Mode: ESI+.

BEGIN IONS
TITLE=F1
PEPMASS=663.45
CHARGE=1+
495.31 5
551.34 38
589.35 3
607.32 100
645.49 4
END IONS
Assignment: Ion formula probably C42H64O4P+. The call may need more than this one scan. Observed at 6286 s. Energy setting: 35.

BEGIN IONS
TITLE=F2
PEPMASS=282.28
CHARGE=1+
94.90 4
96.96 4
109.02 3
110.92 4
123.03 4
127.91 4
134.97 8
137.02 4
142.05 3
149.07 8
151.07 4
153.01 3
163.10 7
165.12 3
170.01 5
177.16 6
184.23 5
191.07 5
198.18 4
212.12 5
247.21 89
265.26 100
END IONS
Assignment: Ion formula probably C18H36NO+. The call may need more than this one scan. Observed at 6289 s. Energy setting: 35.

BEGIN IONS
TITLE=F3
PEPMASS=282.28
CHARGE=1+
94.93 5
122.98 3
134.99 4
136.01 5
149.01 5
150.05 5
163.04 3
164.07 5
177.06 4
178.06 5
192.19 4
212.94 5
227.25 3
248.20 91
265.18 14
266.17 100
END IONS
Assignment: Ion formula probably C18H36NO+. The call may need more than this one scan. Observed at 6293 s. Energy setting: 35.

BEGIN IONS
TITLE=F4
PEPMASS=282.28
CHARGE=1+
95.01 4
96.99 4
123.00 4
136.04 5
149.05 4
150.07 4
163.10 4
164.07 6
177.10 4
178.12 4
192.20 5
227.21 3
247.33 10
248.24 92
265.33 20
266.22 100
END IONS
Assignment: Ion formula probably C18H36NO+. The call may need more than this one scan. Observed at 6297 s. Energy setting: 35.

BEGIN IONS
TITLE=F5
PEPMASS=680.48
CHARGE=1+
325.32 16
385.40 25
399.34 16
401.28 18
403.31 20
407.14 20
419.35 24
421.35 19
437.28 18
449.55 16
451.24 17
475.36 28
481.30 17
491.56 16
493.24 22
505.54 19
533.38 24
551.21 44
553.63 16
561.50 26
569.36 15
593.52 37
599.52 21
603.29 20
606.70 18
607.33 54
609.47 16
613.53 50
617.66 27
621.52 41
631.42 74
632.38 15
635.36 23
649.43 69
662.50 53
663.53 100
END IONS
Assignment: Ion formula probably C42H67NO4P+. The call may need more than this one scan. Observed at 6297 s. Energy setting: 35.

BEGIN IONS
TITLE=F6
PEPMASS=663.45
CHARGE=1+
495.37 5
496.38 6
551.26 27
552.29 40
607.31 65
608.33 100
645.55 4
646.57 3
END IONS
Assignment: Ion formula probably C42H64O4P+. The call may need more than this one scan. Observed at 6301 s. Energy setting: 35.

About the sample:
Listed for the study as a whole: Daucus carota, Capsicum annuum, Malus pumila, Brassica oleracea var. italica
Mass spectrometer: LTQ-FT (Thermo Fisher Scientific)
Sample: tissue: fruit; isolate: KDRI2022_SE62_KP001; organism: Malus pumila
Project: LC-MS analysis of 15 vegetables and fruits
